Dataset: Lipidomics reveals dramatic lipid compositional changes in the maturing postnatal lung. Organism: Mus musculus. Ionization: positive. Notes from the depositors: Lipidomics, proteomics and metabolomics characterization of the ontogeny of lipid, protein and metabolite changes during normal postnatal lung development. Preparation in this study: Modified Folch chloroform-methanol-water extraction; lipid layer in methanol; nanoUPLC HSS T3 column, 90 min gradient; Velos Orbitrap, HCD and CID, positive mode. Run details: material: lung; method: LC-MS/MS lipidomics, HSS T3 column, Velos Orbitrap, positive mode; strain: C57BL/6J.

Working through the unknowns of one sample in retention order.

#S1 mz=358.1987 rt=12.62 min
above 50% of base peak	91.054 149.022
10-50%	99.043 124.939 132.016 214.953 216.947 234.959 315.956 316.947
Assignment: Fragments: 149.022 C8H5O3+, 91.054 C7H7+. Ion formula probably C21H28NO4+.

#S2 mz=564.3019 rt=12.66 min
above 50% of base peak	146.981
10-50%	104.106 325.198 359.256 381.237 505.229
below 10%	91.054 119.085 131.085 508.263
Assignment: Precursor loses C3H9N to 505.229. Likely the lipid LPC 20:5 (C28H48NO7P, [M+Na]+). Estimated probability 0.78.

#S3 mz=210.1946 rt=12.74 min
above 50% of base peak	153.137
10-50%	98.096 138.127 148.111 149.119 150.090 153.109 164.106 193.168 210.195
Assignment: Precursor loses NH3 to 193.168. Fragment formulas: 153.137 C9H17N2+, 138.127 C9H16N+, 98.096 C6H12N+. Likely formula C12H23N3 ([M+H]+, ion C12H24N3+). Estimated probability 0.84.

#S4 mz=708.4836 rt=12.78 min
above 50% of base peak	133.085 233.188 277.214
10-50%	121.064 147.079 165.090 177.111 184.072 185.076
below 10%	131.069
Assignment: Low-mass fragments fit 133.085 C6H13O3+, 131.069 C6H11O3+, 121.064 C8H9O+. Commonly read as 133.085 (polyethylene glycol unit), though other structures fit. Formula: undetermined. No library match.

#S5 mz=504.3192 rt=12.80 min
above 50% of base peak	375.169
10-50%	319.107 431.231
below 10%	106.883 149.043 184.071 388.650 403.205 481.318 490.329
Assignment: Likely formula C29H43O4P ([M+NH4]+, ion C29H47NO4P+). Estimated probability 0.71.
Ranked candidates for C29H43O4P [M+NH4]+: CC(C)(C)c1cc2c(c(C(C)(C)C)c1)OP(=O)(O)Oc1c(cc(C(C)(C)C)cc1C(C)(C)C)C2 (36%) | none of these (64%)

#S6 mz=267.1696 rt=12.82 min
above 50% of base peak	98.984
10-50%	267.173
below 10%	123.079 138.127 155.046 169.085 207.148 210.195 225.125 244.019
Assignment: Tentatively Tributyl phosphate, CCCCOP(=O)(OCCCC)OCCCC (C12H27O4P, [M+H]+). Likely class: Organic phosphoric acids and derivatives. Estimated probability 0.58.
Ranked candidates for C12H27O4P [M+H]+: Tributyl phosphate, CCCCOP(=O)(OCCCC)OCCCC (58%) | Triisobutyl phosphate, CC(C)COP(=O)(OCC(C)C)OCC(C)C (6%) | none of these (36%)

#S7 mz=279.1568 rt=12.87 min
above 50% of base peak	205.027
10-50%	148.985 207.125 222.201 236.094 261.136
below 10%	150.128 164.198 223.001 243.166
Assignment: Ion formula probably C16H23O4+. A better scan would help confirm this. Some main peaks are unassigned, so the spectrum may be mixed.

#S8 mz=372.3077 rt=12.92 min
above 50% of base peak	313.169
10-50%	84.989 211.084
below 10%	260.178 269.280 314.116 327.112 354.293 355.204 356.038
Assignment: Ion formula probably C21H42NO4+. Some main peaks are unassigned, so the spectrum may be mixed.

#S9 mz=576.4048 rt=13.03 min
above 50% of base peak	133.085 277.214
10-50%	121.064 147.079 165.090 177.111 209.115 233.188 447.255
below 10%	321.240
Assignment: Main product ions: 277.214 C18H29O2+, 233.188 C16H25O+, 177.111 C8H17O4+, 165.090 C10H13O2+, 133.085 C6H13O3+, 121.064 C8H9O+. Tentatively Anapoe-X-114, CC(C)(C)CC(C)(C)c1ccc(OCCOCCOCCOCCOCCOCCOCCOCCO)cc1 (C30H54O9, [M+NH4]+). Likely class: Benzene and substituted derivatives. Estimated probability 0.61.
Ranked candidates for C30H54O9 [M+NH4]+: Anapoe-X-114, CC(C)(C)CC(C)(C)c1ccc(OCCOCCOCCOCCOCCOCCOCCOCCO)cc1 (61%) | none of these (39%)

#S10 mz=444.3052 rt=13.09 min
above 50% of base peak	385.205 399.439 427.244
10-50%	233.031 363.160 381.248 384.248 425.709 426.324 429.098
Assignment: Ion formula C25H43NNaO4+; adduct and structure open. This ion alone may not settle the call. Some main peaks are unassigned, so the spectrum may be mixed.

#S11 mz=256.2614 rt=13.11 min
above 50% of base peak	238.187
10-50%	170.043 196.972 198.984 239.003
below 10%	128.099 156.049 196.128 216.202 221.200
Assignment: Ion formula probably C16H34NO+. Some main peaks are unassigned, so the spectrum may be mixed.

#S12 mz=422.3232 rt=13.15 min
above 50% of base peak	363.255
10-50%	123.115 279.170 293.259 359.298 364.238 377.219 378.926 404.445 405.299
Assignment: Ion formula probably C25H44NO4+.

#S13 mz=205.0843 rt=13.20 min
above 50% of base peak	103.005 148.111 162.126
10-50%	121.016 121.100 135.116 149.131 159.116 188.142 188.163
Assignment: Ion formula probably C12H13O3+. This spectrum alone may not be enough to confirm it.

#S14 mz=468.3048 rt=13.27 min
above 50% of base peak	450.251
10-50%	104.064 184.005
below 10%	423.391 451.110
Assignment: Ion formula C22H47NO7P+; adduct and structure open. A better scan would help confirm this. Some main peaks are unassigned, so the spectrum may be mixed.

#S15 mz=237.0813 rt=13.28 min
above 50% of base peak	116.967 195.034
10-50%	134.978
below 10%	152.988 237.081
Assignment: Reads as calcium adduct ion (CaC8H21O3S+). Estimated probability 0.93.

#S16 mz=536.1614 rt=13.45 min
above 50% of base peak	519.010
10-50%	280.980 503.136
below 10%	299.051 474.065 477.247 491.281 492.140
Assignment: Reads as siloxane background ion. A better scan would help confirm this. Estimated probability 0.93.

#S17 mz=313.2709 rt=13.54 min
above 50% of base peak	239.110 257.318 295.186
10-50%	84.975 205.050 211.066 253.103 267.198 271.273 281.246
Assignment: Precursor loses CH4O to 281.246. Ion formula C19H37O3+; adduct and structure open. A better scan would help confirm this. Some main peaks are unassigned, so the spectrum may be mixed.

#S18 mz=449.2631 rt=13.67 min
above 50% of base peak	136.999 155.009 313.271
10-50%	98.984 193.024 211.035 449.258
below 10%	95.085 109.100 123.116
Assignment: Low-mass fragments fit 109.100 C8H13+, 95.085 C7H11+. Formula candidates: C22H42O7P+ (98% of fragment height). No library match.

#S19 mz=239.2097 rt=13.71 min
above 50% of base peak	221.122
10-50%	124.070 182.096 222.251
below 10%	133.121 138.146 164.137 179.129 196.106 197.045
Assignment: Ion formula C14H27N2O+; adduct and structure open. A better scan would help confirm this. Some main peaks are unassigned, so the spectrum may be mixed.

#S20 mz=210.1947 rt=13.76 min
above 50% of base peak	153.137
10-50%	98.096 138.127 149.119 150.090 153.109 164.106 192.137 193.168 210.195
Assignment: Precursor loses NH3 to 193.168. Likely formula C12H23N3 ([M+H]+, ion C12H24N3+). Estimated probability 0.84.

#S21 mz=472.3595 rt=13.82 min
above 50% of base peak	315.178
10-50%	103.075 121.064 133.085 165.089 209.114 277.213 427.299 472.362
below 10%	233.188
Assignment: Assigned ions: 315.178 C16H27O6+, 165.089 C10H13O2+. Likely formula C26H46O6 ([M+NH4]+, ion C26H50NO6+). Likely class: Benzene and substituted derivatives. Estimated probability 0.83.
Ranked candidates for C26H46O6 [M+NH4]+: CCOCCOCCOCCOCCOCCOc1ccc(C(C)(C)CC(C)(C)C)cc1 (12%) | CCCCCCCC(C)(C)c1ccc(OCCOCCOCCOCCOCCO)cc1 (in silico) (3%) | none of these (85%)

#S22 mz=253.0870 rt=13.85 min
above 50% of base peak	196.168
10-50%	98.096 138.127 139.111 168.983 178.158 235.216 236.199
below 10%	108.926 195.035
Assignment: Low-mass fragments fit 139.111 C9H15O+. Formula: undetermined. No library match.

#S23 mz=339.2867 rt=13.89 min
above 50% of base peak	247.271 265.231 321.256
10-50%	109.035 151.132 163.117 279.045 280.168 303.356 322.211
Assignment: Ion formula C21H39O3+; adduct and structure open. A better scan would help confirm this. Some main peaks are unassigned, so the spectrum may be mixed.

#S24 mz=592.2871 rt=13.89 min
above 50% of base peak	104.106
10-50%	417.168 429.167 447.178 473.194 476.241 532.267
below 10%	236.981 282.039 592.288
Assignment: Precursor loses C2H4O2 to 532.267. Low-mass fragments fit 104.106 C5H14NO+. Commonly read as 104.106 (choline), though other structures fit. Formula: undetermined. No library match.

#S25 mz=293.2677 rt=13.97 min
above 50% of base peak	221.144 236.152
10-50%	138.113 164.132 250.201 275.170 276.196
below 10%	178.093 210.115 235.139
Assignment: Ion formula C17H33N4+; adduct and structure open. A better scan would help confirm this. Some main peaks are unassigned, so the spectrum may be mixed.

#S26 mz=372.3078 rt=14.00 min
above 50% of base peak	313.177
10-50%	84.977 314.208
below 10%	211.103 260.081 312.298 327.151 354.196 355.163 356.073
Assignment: Ion formula probably C21H42NO4+. Some main peaks are unassigned, so the spectrum may be mixed.

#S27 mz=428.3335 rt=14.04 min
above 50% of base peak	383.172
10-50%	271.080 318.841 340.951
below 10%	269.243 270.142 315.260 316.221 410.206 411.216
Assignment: Ion formula C24H46NO5+; adduct and structure open. A better scan would help confirm this. Some main peaks are unassigned, so the spectrum may be mixed.

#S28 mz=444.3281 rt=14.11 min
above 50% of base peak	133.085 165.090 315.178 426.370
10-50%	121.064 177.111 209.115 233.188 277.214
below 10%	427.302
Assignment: Fragment formulas: 315.178 C16H27O6+, 209.115 C12H17O3+, 165.090 C10H13O2+, 121.064 C8H9O+. Tentatively CC(C)(C)CC(C)(C)c1ccc(OCCOCCOCCOCCOCCO)cc1 (C24H42O6, [M+NH4]+). Likely class: Benzene and substituted derivatives. Estimated probability 0.70.
Ranked candidates for C24H42O6 [M+NH4]+: CC(C)(C)CC(C)(C)c1ccc(OCCOCCOCCOCCOCCO)cc1 (70%) | CCCCCC(C)(C)c1ccc(OCCOCCOCCOCCOCCO)cc1 (4%) | none of these (26%)

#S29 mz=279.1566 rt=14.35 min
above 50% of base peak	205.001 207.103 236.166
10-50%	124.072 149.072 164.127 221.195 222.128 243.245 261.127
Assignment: Ion formula probably C16H23O4+. A better scan would help confirm this. Some main peaks are unassigned, so the spectrum may be mixed.

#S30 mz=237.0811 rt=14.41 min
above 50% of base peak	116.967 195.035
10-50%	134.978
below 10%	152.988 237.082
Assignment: Reads as calcium adduct ion (CaC8H21O3S+). Estimated probability 0.93.

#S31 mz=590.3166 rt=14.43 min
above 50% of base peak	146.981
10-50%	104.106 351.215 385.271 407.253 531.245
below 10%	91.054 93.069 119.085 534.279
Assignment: Precursor loses C3H9N to 531.245. Assigned ions: 385.271 C25H37O3+, 146.981 C2H5NaO4P+. Tentatively the lipid LPC 22:6 (C30H50NO7P, [M+Na]+). Estimated probability 0.57.

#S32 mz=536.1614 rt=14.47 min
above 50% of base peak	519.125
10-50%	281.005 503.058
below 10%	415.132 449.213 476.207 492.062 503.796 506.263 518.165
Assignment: Reads as siloxane background ion. A better scan would help confirm this. Estimated probability 0.93.

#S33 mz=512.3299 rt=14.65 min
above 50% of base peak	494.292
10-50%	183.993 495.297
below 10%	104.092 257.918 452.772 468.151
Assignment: Ion formula C24H51NO8P+; adduct and structure open. A better scan would help confirm this. Some main peaks are unassigned, so the spectrum may be mixed.

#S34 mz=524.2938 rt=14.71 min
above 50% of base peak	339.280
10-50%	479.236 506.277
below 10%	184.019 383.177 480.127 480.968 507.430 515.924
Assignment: Precursor loses C2H7N to 479.236. Ion formula C24H47NO9P+; adduct and structure open. A better scan would help confirm this.
